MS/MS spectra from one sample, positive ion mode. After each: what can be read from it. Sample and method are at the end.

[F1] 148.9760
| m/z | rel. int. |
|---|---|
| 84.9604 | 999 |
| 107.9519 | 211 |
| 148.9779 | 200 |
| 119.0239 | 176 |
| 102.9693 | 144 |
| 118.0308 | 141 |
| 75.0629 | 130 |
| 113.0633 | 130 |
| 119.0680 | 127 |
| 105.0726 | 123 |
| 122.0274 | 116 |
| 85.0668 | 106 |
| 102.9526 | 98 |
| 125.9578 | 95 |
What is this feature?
Likely inorganic or metal-containing ion. A better scan would help confirm this. (p = 0.69). RT 1.9 min.

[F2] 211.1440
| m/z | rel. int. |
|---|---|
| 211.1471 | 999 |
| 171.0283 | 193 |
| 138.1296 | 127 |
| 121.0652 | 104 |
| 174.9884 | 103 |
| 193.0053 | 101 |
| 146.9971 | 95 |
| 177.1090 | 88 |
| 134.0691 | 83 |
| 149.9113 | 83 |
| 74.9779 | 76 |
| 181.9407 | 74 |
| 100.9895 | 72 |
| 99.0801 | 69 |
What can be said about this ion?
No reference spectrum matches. Formula: undetermined. Fragments with one fitting formula: 121.0652 C8H9O+. RT 1.9 min.

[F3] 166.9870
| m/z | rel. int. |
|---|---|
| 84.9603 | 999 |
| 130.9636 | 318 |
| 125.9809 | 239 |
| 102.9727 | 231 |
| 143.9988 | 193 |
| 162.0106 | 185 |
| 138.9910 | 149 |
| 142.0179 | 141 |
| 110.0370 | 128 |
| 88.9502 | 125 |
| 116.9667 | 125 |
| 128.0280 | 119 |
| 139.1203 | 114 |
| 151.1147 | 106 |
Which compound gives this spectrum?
Likely inorganic or metal-containing ion. A better scan would help confirm this. (p = 0.77). RT 2.0 min.

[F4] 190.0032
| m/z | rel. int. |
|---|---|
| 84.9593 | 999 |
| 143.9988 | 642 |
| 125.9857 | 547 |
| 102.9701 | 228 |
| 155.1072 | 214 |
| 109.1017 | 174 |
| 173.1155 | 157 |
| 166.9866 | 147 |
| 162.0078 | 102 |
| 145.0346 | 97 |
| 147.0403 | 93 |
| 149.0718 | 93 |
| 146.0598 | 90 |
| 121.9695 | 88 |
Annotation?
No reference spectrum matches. Formula: undetermined. Neutral losses: CO to 162.0078. RT 2.1 min.

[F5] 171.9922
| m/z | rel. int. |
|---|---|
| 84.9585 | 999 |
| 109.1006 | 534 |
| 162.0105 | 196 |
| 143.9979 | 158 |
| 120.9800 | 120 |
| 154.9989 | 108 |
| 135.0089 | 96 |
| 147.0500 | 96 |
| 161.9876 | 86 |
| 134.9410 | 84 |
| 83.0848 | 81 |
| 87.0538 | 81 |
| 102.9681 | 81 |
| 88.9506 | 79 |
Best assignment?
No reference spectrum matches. Formula: undetermined. Neutral losses: CO to 143.9979. RT 2.1 min.

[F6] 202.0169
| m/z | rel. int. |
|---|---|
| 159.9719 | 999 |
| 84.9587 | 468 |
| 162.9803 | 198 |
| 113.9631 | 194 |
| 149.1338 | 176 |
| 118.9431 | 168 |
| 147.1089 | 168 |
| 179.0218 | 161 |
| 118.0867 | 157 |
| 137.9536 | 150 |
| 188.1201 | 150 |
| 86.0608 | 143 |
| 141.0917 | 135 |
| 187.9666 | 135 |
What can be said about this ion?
Likely inorganic or metal-containing ion. (p = 0.65). RT 2.2 min.

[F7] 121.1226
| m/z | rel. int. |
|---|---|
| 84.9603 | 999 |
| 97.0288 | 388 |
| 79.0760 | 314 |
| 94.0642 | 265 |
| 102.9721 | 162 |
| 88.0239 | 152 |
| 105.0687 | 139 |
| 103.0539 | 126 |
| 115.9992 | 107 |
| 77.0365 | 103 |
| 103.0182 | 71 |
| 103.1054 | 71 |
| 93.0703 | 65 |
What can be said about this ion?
Composition C6H17O2+; not identified further. Another ion of the same compound would help confirm this. Much of the strong signal is not assigned to this ion. RT 2.2 min.

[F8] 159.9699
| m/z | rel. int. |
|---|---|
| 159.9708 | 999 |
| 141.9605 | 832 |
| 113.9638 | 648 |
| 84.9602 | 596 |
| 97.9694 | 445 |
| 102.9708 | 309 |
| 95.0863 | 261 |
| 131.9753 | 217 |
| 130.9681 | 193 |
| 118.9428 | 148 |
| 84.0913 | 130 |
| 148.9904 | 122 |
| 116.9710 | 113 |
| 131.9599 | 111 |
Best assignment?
Ion formula probably C4H2NO4S+. A better scan would help confirm this. RT 2.2 min.

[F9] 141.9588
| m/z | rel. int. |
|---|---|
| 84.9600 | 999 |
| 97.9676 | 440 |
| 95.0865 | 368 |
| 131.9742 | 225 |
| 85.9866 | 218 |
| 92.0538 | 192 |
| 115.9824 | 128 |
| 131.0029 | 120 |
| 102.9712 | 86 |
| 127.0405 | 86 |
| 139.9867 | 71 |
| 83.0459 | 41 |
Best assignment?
Likely inorganic or metal-containing ion. (p = 0.65). RT 2.3 min.

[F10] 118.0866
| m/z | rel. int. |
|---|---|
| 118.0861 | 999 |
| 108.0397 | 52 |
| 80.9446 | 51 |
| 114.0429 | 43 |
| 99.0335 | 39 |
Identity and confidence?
Ion formula probably C5H12NO2+. RT 2.3 min.

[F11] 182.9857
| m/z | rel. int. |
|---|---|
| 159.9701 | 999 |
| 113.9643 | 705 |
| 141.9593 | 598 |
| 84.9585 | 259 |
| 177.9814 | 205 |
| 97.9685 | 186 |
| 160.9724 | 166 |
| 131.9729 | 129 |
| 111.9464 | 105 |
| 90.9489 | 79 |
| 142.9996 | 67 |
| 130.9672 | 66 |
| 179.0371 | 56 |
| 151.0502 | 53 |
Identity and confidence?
Likely inorganic or metal-containing ion. (p = 0.80). RT 2.4 min.

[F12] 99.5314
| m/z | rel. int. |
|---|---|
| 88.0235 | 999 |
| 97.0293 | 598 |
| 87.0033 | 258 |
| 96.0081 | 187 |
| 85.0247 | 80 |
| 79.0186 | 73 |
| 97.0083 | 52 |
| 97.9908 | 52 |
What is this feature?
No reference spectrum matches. Formula: undetermined. RT 2.4 min.

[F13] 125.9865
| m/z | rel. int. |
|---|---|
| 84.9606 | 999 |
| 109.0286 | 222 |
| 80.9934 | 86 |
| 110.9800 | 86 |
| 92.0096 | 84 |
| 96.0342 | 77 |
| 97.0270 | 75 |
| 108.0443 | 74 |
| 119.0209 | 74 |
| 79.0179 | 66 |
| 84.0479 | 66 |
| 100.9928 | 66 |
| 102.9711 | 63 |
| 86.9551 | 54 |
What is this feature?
Likely inorganic or metal-containing ion. (p = 0.80). RT 2.4 min.

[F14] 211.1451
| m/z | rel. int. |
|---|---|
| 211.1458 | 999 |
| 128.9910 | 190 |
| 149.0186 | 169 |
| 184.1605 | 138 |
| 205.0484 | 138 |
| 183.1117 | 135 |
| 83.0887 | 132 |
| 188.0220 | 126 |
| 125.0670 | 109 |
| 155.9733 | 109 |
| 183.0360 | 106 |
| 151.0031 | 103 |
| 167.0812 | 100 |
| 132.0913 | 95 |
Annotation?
Ion formula probably C11H19N2O2+. RT 2.5 min.

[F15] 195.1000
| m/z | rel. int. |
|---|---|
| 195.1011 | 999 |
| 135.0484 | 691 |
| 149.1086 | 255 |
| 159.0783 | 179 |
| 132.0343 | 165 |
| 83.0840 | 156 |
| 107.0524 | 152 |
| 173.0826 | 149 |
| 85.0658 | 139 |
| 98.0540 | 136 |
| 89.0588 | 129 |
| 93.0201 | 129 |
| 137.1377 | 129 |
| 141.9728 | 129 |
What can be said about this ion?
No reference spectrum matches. Formula: undetermined. Neutral losses: 2 H2O to 159.0783. Fragments with one fitting formula: 85.0658 C5H9O+. RT 2.6 min.

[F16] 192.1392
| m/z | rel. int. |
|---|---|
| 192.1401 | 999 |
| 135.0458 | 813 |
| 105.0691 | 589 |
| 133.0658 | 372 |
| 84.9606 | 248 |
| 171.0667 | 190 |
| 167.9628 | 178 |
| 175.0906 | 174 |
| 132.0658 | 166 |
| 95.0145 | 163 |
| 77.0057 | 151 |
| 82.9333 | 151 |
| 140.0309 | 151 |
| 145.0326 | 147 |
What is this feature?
Ion formula probably C12H18NO+. Another ion of the same compound would help confirm this. Much of the strong signal is not assigned to this ion. RT 2.6 min.

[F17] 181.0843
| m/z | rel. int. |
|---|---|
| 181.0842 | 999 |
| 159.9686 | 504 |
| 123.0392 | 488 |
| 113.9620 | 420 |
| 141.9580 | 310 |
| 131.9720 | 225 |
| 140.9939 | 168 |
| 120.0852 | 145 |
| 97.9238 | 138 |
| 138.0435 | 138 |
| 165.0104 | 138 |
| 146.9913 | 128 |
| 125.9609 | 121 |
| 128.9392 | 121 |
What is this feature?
Composition C8H14NaO3+; not identified further. Another ion of the same compound would help confirm this. Much of the strong signal is not assigned to this ion. RT 2.6 min.

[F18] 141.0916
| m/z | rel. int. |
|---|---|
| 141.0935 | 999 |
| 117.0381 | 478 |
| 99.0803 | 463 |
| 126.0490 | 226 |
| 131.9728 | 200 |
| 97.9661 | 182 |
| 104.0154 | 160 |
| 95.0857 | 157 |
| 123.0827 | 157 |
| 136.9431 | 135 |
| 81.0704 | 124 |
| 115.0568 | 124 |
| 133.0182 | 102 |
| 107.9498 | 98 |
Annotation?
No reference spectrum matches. Formula: undetermined. Neutral losses: C2H2O to 99.0803, CH2O2 to 95.0857, C2H4O2 to 81.0704. Fragments with one fitting formula: 95.0857 C7H11+, 81.0704 C6H9+. RT 2.7 min.

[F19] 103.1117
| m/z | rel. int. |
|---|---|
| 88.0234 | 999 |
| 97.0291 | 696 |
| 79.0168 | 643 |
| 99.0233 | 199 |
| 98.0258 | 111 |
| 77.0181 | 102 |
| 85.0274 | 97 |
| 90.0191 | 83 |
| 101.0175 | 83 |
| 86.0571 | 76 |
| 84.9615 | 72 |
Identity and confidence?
Composition C6H15O+; not identified further. A better scan would help confirm this. Much of the strong signal is not assigned to this ion. RT 2.7 min.

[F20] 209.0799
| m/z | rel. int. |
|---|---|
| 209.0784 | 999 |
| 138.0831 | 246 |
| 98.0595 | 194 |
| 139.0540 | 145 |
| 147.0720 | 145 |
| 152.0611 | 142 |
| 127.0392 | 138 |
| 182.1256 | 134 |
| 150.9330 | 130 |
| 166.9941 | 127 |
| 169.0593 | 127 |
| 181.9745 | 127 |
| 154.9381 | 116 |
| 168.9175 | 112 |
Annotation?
Ion formula probably C9H14NaO4+. A better scan would help confirm this. Much of the strong signal is not assigned to this ion. RT 2.8 min.

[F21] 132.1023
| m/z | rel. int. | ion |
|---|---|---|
| 86.0963 | 999 | C5H12N+ (CH2O2 lost) |
| 132.1023 | 538 | precursor |
| 108.0388 | 165 |  |
| 113.9631 | 129 |  |
| 97.0301 | 104 |  |
| 87.0988 | 68 |  |
| 117.0437 | 66 |  |
| 88.0211 | 57 |  |
| 99.0262 | 56 |  |
| 84.0002 | 45 |  |
| 106.0169 | 38 |  |
| 109.0304 | 38 |  |
| 115.1531 | 35 |  |
| 76.0164 | 35 |  |
What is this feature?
Ion C6H14NO2+, likely [M+H]+ of C6H13NO2; structure open. Class: Carboxylic acids and derivatives. (p = 0.90). RT 2.8 min.
Structure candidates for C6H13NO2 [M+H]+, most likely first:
  Leucine, CC(C)CC(N)C(=O)O 0.09
  Isoleucine, CCC(C)C(N)C(=O)O 0.07
  not listed 0.84

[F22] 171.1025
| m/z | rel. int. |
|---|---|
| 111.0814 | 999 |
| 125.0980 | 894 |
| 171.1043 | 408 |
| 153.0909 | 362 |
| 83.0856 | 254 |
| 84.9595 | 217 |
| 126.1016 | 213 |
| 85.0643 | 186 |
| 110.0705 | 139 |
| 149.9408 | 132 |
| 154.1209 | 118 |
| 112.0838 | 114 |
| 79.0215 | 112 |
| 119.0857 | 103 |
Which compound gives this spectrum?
Ion C9H15O3+, likely [M+H]+ of C9H14O3; structure open. RT 2.9 min.

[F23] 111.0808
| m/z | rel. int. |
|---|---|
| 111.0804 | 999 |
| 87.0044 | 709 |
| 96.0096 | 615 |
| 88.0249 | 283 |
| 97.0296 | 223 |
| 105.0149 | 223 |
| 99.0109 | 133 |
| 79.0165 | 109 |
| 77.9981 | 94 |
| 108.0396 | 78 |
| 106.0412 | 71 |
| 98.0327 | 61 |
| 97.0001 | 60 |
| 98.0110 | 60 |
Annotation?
Composition C7H11O+; not identified further. May be an in-source fragment. Much of the strong signal is not assigned to this ion. RT 2.9 min.

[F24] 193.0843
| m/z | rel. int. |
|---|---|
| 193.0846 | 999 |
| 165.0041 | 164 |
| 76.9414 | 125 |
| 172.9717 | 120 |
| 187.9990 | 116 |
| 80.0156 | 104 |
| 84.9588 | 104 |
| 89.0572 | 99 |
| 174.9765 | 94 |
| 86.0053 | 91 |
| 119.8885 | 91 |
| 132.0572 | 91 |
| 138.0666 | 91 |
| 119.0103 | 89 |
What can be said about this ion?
Composition C9H14NaO3+; not identified further. Another ion of the same compound would help confirm this. RT 3.0 min.

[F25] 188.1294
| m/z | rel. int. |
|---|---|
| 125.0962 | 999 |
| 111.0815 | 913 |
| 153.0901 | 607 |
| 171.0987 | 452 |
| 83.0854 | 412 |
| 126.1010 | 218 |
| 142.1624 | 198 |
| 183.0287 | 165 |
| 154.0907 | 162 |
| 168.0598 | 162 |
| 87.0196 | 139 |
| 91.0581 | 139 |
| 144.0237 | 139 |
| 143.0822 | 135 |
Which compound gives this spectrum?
Ion C9H18NO3+, likely [M+H]+ of C9H17NO3; structure open. Much of the strong signal is not assigned to this ion. RT 3.0 min.

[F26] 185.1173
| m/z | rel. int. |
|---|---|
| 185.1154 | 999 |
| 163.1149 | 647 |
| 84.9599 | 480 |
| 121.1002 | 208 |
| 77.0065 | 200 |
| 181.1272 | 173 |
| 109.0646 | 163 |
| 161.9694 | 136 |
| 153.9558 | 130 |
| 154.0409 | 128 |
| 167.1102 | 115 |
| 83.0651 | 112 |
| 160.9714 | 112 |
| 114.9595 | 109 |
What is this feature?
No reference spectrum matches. Formula: undetermined. Neutral losses: CH2O2 + H2O to 121.1002. RT 3.0 min.

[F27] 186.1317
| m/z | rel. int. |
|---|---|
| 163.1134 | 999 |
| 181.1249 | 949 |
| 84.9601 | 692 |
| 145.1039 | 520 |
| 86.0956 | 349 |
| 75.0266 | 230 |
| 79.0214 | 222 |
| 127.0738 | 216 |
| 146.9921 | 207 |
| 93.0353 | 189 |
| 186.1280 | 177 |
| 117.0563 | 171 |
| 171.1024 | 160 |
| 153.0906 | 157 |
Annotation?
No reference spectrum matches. Formula: undetermined. RT 3.1 min.

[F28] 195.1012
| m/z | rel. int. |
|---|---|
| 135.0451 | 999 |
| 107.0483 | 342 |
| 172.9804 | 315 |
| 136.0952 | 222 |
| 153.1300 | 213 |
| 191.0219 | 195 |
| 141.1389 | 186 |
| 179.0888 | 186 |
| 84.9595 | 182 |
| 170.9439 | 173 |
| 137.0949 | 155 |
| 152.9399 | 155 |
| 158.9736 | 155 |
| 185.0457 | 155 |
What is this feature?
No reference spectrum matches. Formula: undetermined. RT 3.1 min.

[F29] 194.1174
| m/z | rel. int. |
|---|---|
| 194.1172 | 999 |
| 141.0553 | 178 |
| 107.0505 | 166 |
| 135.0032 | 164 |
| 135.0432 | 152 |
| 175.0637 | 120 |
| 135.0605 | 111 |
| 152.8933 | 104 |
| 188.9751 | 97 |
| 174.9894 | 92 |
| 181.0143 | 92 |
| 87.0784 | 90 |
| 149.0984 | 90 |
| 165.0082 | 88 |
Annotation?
Ion formula probably C11H16NO2+. A better scan would help confirm this. RT 3.2 min.

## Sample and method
MS platform: maXis
Sample metadata: run type: blank
Dataset: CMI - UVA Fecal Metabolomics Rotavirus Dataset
